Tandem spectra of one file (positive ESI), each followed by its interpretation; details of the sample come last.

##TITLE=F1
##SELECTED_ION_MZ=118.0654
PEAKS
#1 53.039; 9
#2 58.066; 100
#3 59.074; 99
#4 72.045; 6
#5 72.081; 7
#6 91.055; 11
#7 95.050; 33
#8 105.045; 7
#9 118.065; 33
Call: Ion formula C8H8N+; adduct and structure open. It comes off at 553 s.

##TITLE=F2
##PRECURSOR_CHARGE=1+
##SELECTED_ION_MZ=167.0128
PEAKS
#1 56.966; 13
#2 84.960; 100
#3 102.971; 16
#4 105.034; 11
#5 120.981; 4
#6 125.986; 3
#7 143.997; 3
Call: Likely inorganic or metal-containing ion. It comes off at 556 s.

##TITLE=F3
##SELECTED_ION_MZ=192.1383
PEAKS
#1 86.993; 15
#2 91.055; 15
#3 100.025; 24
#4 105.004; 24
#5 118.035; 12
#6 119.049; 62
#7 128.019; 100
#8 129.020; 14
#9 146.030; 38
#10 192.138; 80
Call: Ion formula C12H18NO+; adduct and structure open. Much of the strong signal is not assigned to this ion. It comes off at 558 s.

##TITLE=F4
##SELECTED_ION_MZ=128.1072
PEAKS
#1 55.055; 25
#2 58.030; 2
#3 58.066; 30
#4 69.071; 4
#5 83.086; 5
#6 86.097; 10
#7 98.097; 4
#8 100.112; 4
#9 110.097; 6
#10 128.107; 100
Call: Likely formula C7H13NO ([M+H]+, ion C7H14NO+). It comes off at 561 s.
Ranked candidates for C7H13NO [M+H]+: azepane-1-carbaldehyde, O=CN1CCCCCC1: 7% | azocan-2-one, O=C1CCCCCCN1: 3% | other: 90%
Assigned peaks: 55.055 C4H7+ (C3H7NO lost) | 58.030 C2H4NO+ (C5H10 lost) | 58.066 C3H8N+ (C4H6O lost) | 69.071 C5H9+ (C2H5NO lost) | 83.086 C6H11+ (CH3NO lost) | 86.097 C5H12N+ (C2H2O lost) | 98.097 C6H12N+ (CH2O lost) | 100.112 C6H14N+ (CO lost) | 110.097 C7H12N+ (H2O lost) | 128.107 C7H14NO+ (precursor)

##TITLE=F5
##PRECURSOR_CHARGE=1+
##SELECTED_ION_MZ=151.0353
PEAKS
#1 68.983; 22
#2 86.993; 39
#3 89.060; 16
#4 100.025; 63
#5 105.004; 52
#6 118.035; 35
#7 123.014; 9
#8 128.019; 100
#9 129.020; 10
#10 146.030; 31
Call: Likely magnesium adduct ion: MgC5H7N2O2+. It comes off at 562 s.

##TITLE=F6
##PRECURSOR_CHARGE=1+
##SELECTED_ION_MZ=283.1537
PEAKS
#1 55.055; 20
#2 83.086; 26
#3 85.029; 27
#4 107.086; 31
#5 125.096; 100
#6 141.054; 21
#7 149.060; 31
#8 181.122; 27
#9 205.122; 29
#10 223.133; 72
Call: Likely formula C15H22O5 ([M+H]+, ion C15H23O5+). It comes off at 563 s.
Assigned peaks: 55.055 C4H7+ | 83.086 C6H11+ | 85.029 C4H5O2+ (C11H18O3 lost) | 107.086 C8H11+ (C7H12O5 lost) | 125.096 C8H13O+ (C7H10O4 lost) | 141.054 C7H9O3+ (C8H14O2 lost) | 149.060 C9H9O2+ (C6H14O3 lost) | 181.122 C11H17O2+ (C4H6O3 lost) | 205.122 C13H17O2+ (C2H6O3 lost) | 223.133 C13H19O3+ (C2H4O2 lost)

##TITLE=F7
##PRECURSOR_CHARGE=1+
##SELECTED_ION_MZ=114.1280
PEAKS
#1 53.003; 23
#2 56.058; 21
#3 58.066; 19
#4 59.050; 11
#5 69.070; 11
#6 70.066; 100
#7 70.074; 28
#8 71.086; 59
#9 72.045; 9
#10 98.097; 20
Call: Ion formula probably C7H16N+. It comes off at 563 s.
Assigned peaks: 58.066 C3H8N+ (C4H8 lost) | 69.070 C5H9+ (C2H7N lost) | 70.066 C4H8N+ (C3H8 lost) | 71.086 C5H11+ (C2H5N lost) | 98.097 C6H12N+ (CH4 lost)

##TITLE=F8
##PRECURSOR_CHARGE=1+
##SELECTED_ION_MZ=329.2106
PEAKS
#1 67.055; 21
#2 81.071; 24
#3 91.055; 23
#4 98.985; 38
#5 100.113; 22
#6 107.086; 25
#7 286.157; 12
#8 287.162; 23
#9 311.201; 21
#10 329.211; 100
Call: Likely formula C21H28O3 ([M+H]+, ion C21H29O3+). Likely class: Benzopyrans. It comes off at 564 s.
Ranked candidates for C21H28O3 [M+H]+: CCCCCc1cc(O)c2c(c1)OC(C)(C)C1=C2CC(C)CC1=O: 11% | CCCCCc1cc(O)c2c(c1)OC(C)(C)C1=C2C(=O)C(C)CC1: 5% | other: 84%
Assigned peaks: 67.055 C5H7+ | 81.071 C6H9+ | 91.055 C7H7+ | 107.086 C8H11+ | 286.157 C18H22O3+• | 311.201 C21H27O2+ (H2O lost) | 329.211 C21H29O3+ (precursor)

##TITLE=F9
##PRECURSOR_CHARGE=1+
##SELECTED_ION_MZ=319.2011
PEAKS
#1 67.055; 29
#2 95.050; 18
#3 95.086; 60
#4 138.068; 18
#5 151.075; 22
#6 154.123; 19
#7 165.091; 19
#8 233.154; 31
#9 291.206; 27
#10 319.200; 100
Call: Low-mass fragments fit 154.123 C9H16NO+, 95.086 C7H11+, 95.050 C6H7O+. No confident formula. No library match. It comes off at 564 s.

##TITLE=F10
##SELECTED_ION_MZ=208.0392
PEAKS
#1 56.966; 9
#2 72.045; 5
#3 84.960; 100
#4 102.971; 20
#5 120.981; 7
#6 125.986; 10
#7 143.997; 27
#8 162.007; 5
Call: Likely inorganic or metal-containing ion. It comes off at 565 s.

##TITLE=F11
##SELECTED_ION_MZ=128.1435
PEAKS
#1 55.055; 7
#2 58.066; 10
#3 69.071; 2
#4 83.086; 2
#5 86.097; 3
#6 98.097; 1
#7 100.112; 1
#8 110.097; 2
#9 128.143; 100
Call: Likely formula C8H17N ([M+H]+, ion C8H18N+). It comes off at 567 s.
Ranked candidates for C8H17N [M+H]+: N-ethylhex-2-en-1-amine, CCCC=CCNCC: 21% | N-Ethyl-hexahydro-1H-azepine, CCN1CCCCCC1: 5% | N-Ethylcyclohexylamine, CCNC1CCCCC1: 3% | other: 71%
Assigned peaks: 55.055 C4H7+ (C4H11N lost) | 58.066 C3H8N+ (C5H10 lost) | 69.071 C5H9+ (C3H9N lost) | 83.086 C6H11+ (C2H7N lost) | 86.097 C5H12N+ (C3H6 lost) | 98.097 C6H12N+ (C2H6 lost) | 100.112 C6H14N+ (C2H4 lost) | 128.143 C8H18N+ (precursor)

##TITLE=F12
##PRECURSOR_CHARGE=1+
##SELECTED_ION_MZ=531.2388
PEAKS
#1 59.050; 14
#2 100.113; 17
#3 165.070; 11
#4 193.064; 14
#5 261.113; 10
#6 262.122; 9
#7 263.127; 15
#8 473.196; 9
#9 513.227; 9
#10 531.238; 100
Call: Likely formula C33H30N4O3 ([M+H]+, ion C33H31N4O3+). Likely class: Benzimidazoles. It comes off at 567 s.
Assigned peaks: 59.050 C3H7O+ | 100.113 C6H14N+ | 165.070 C13H9+ | 193.064 C14H9O+ | 261.113 C16H13N4+ | 262.122 C16H14N4+• | 263.127 C13H17N3O3+• | 531.238 C33H31N4O3+ (precursor)

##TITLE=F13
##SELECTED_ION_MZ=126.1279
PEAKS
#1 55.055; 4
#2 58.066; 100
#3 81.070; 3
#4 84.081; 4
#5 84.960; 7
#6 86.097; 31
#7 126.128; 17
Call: Ion formula probably C8H16N+. It comes off at 572 s.
Assigned peaks: 55.055 C4H7+ (C4H9N lost) | 58.066 C3H8N+ (C5H8 lost) | 86.097 C5H12N+ (C3H4 lost) | 126.128 C8H16N+ (precursor)

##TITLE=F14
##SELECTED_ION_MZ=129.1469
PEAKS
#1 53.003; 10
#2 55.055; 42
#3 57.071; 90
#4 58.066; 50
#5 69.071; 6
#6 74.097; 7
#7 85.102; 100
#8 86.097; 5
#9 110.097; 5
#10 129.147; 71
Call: No confident formula. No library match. It comes off at 573 s.

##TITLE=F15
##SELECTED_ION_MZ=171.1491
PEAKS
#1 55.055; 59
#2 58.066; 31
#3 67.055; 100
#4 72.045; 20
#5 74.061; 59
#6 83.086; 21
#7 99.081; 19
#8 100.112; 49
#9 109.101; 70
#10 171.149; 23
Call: Likely formula C9H18N2O ([M+H]+, ion C9H19N2O+). It comes off at 577 s.
Assigned peaks: 55.055 C4H7+ (C5H12N2O lost) | 58.066 C3H8N+ (C6H11NO lost) | 67.055 C5H7+ (C4H12N2O lost) | 72.045 C3H6NO+ (C6H13N lost) | 74.061 C3H8NO+ (C6H11N lost) | 83.086 C6H11+ (C3H8N2O lost) | 99.081 C6H11O+ (C3H8N2 lost) | 100.112 C6H14N+ (C3H5NO lost) | 109.101 C8H13+ (CH6N2O lost) | 171.149 C9H19N2O+ (precursor)

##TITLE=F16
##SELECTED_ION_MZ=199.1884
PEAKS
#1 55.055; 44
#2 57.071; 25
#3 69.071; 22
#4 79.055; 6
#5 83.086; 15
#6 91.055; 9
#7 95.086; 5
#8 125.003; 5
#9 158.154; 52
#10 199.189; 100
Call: No confident formula. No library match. It comes off at 579 s.

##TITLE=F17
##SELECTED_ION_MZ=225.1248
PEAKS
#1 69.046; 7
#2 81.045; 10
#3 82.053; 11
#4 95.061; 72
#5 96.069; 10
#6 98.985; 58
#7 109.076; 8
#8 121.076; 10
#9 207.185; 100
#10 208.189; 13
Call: Likely formula C9H21O4P ([M+H]+, ion C9H22O4P+). It comes off at 581 s.

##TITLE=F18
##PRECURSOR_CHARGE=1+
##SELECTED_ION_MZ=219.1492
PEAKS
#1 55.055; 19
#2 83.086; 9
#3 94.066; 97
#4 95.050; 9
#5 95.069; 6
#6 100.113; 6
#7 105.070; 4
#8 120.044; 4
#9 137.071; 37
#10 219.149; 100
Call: [M+H]+ of C13H18N2O, probably 1-cyclohexyl-3-phenylurea, O=C(Nc1ccccc1)NC1CCCCC1. Likely class: Benzene and substituted derivatives. It comes off at 584 s.
Ranked candidates for C13H18N2O [M+H]+: 1-cyclohexyl-3-phenylurea, O=C(Nc1ccccc1)NC1CCCCC1: 74% | other: 26%
Assigned peaks: 55.055 C4H7+ (C9H12N2O lost) | 83.086 C6H11+ (C7H8N2O lost) | 94.066 C6H8N+ (C7H11NO lost) | 95.050 C6H7O+ (C7H12N2 lost) | 100.113 C6H14N+ (C7H5NO lost) | 105.070 C8H9+ (C5H10N2O lost) | 120.044 C7H6NO+ (C6H13N lost) | 137.071 C7H9N2O+ (C6H10 lost) | 219.149 C13H19N2O+ (precursor)

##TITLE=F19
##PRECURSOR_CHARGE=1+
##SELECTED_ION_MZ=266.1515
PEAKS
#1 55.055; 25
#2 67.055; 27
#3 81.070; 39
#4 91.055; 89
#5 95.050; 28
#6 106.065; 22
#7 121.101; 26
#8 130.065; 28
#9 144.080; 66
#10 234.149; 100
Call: Likely formula C13H25NO2 ([M+K]+, ion C13H25KNO2+). This ion alone may not settle the call. It comes off at 590 s.
Assigned peaks: 55.055 C4H7+ | 67.055 C5H7+ (C8H18KNO2 lost) | 81.070 C6H9+ (C7H16KNO2 lost) | 91.055 C7H7+ (C6H18KNO2 lost) | 95.050 C6H7O+ (C7H18KNO lost) | 106.065 C7H8N+ (C6H17KO2 lost) | 121.101 C9H13+ (C4H12KNO2 lost)

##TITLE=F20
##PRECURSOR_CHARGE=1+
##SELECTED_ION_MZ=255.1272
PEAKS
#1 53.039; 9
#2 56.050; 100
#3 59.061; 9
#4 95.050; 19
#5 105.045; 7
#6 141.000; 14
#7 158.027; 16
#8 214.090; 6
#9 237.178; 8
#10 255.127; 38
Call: Low-mass fragments fit 105.045 C6H5N2+, 95.050 C6H7O+. No confident formula. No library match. It comes off at 593 s.

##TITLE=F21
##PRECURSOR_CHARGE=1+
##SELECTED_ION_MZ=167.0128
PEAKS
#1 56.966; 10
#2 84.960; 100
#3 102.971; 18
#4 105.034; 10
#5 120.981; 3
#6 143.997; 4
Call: Likely inorganic or metal-containing ion. It comes off at 593 s.

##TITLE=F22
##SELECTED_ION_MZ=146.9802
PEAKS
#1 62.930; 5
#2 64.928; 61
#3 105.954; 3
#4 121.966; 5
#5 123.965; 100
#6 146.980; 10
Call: Likely inorganic or metal-containing ion. It comes off at 604 s.

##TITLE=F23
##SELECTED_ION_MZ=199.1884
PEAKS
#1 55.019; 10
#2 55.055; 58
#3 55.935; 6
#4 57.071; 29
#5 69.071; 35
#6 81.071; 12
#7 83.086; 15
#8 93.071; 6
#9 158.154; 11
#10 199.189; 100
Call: No confident formula. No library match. It comes off at 609 s.

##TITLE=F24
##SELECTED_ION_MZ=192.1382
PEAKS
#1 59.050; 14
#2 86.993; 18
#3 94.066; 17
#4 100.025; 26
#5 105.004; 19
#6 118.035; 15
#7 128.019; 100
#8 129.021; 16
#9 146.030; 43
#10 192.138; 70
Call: Ion formula probably C12H18NO+. This spectrum alone may not be enough to confirm it. Much of the strong signal is not assigned to this ion. It comes off at 609 s.

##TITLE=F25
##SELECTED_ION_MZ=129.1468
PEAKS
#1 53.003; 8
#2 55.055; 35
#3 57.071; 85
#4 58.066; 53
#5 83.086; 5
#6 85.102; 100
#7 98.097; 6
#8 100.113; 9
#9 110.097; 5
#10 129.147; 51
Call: Ion formula probably C8H18N+. The selected precursor is its M+1 isotope peak. It comes off at 610 s.

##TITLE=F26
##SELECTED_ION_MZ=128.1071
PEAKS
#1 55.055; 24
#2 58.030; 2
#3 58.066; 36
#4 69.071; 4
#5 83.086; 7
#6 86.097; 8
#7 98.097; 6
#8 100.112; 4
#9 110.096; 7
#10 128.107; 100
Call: Likely formula C7H13NO ([M+H]+, ion C7H14NO+). It comes off at 610 s.
Ranked candidates for C7H13NO [M+H]+: azepane-1-carbaldehyde, O=CN1CCCCCC1: 7% | azocan-2-one, O=C1CCCCCCN1: 3% | other: 90%
Assigned peaks: 55.055 C4H7+ (C3H7NO lost) | 58.030 C2H4NO+ (C5H10 lost) | 58.066 C3H8N+ (C4H6O lost) | 69.071 C5H9+ (C2H5NO lost) | 83.086 C6H11+ (CH3NO lost) | 86.097 C5H12N+ (C2H2O lost) | 98.097 C6H12N+ (CH2O lost) | 100.112 C6H14N+ (CO lost) | 110.096 C7H12N+ (H2O lost) | 128.107 C7H14NO+ (precursor)

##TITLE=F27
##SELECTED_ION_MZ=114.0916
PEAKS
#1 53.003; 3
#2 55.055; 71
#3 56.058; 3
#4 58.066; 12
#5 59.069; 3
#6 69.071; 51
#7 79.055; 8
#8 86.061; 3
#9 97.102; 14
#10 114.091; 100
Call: [M+H]+ of C6H11NO, probably Caprolactam, OC1=NCCCCC1. It comes off at 611 s.
Ranked candidates for C6H11NO [M+H]+: Caprolactam, OC1=NCCCCC1: 79% | other: 21%
Assigned peaks: 53.003 C3HO+ (C3H11N lost) | 55.055 C4H7+ (C2H5NO lost) | 58.066 C3H8N+ (C3H4O lost) | 69.071 C5H9+ (CH3NO lost) | 79.055 C6H7+ (H2O + NH3 lost) | 86.061 C4H8NO+ (C2H4 lost) | 114.091 C6H12NO+ (precursor)

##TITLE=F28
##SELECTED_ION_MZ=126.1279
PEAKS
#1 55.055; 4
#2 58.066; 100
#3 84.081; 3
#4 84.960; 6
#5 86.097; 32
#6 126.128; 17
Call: Ion formula probably C8H16N+. It comes off at 613 s.
Assigned peaks: 58.066 C3H8N+ (C5H8 lost) | 86.097 C5H12N+ (C3H4 lost) | 126.128 C8H16N+ (precursor)

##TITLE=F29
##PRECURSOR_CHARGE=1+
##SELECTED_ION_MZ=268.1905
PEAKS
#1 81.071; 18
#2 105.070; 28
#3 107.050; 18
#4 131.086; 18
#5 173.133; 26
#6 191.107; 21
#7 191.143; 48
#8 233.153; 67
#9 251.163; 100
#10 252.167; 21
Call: Likely formula C15H22O3 ([M+NH4]+, ion C15H26NO3+). It comes off at 613 s.
Assigned peaks: 81.071 C6H9+ (C9H17NO3 lost) | 105.070 C8H9+ (C7H17NO3 lost) | 107.050 C7H7O+ (C8H19NO2 lost) | 131.086 C10H11+ (C5H15NO3 lost) | 173.133 C13H17+ (C2H9NO3 lost) | 191.107 C12H15O2+ (C3H11NO lost) | 191.143 C13H19O+ (C2H7NO2 lost) | 233.153 C15H21O2+ (H2O + NH3 lost)

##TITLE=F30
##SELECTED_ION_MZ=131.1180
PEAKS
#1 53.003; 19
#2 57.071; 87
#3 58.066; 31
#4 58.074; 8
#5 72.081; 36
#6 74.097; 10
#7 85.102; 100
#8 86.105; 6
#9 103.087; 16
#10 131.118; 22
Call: Likely formula C6H14N2O ([M+H]+, ion C6H15N2O+). It comes off at 615 s.
Ranked candidates for C6H14N2O [M+H]+: N-butyl-N-ethylnitrous amide, CCCCN(CC)N=O: 31% | other: 69%
Assigned peaks: 53.003 C3HO+ (C3H14N2 lost) | 57.071 C4H9+ (C2H6N2O lost) | 58.066 C3H8N+ (C3H7NO lost) | 72.081 C4H10N+ (C2H5NO lost) | 74.097 C4H12N+ (C2H3NO lost) | 103.087 C4H11N2O+ (C2H4 lost) | 131.118 C6H15N2O+ (precursor)

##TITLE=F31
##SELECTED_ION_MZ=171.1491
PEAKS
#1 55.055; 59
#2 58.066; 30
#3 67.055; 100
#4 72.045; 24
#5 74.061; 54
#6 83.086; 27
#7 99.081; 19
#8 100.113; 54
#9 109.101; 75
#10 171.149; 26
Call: Likely formula C9H18N2O ([M+H]+, ion C9H19N2O+). It comes off at 617 s.
Assigned peaks: 55.055 C4H7+ (C5H12N2O lost) | 58.066 C3H8N+ (C6H11NO lost) | 67.055 C5H7+ (C4H12N2O lost) | 72.045 C3H6NO+ (C6H13N lost) | 74.061 C3H8NO+ (C6H11N lost) | 83.086 C6H11+ (C3H8N2O lost) | 99.081 C6H11O+ (C3H8N2 lost) | 100.113 C6H14N+ (C3H5NO lost) | 109.101 C8H13+ (CH6N2O lost) | 171.149 C9H19N2O+ (precursor)

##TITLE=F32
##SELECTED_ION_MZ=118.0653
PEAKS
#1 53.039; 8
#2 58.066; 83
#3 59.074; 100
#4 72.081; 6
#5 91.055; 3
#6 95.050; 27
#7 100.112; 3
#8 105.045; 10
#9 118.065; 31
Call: Ion formula C8H8N+; adduct and structure open. It comes off at 619 s.

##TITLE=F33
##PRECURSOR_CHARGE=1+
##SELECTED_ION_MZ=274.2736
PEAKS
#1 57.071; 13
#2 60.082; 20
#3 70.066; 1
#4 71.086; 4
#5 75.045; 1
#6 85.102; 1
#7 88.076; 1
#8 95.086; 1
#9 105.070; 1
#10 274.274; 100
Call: [M]+ of C16H36NO2; a weak lead is (3-decoxy-2-hydroxypropyl)-trimethylazanium, CCCCCCCCCCOCC(O)C[N+](C)(C)C or something close to it. It comes off at 620 s.
Ranked candidates for C16H36NO2 [M]+: (3-decoxy-2-hydroxypropyl)-trimethylazanium, CCCCCCCCCCOCC(O)C[N+](C)(C)C: 51% | other: 49%
Assigned peaks: 57.071 C4H9+ | 60.082 C3H10N+ | 70.066 C4H8N+ | 71.086 C5H11+ | 75.045 C3H7O2+ (C13H29N lost) | 85.102 C6H13+ (C10H23NO2 lost) | 88.076 C4H10NO+ (C12H26O lost) | 95.086 C7H11+ (C9H25NO2 lost) | 274.274 C16H36NO2+ (precursor)

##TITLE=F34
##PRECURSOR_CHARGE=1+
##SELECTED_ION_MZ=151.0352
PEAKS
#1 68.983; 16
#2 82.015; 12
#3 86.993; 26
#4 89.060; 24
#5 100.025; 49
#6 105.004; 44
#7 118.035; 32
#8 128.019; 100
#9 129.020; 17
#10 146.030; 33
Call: Likely magnesium adduct ion: MgC5H7N2O2+. It comes off at 621 s.

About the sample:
Species named by the depositors: Water
Sample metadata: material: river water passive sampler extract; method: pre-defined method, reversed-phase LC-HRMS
Tags: Network
Repository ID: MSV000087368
